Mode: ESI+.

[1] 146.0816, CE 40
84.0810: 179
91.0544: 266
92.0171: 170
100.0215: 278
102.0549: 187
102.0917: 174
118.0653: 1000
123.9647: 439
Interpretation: Tentative composition C6H12NO3+. The spectrum may be mixed. tR 2.8 min.

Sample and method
Instrument: Thermo Q Exactive HF-X Orbitrap
Preparation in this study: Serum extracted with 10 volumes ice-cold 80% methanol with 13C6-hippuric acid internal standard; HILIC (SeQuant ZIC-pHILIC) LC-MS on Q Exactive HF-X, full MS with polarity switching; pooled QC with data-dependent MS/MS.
Method: positive ion data-dependent MS/MS
Run type: pooled QC
Run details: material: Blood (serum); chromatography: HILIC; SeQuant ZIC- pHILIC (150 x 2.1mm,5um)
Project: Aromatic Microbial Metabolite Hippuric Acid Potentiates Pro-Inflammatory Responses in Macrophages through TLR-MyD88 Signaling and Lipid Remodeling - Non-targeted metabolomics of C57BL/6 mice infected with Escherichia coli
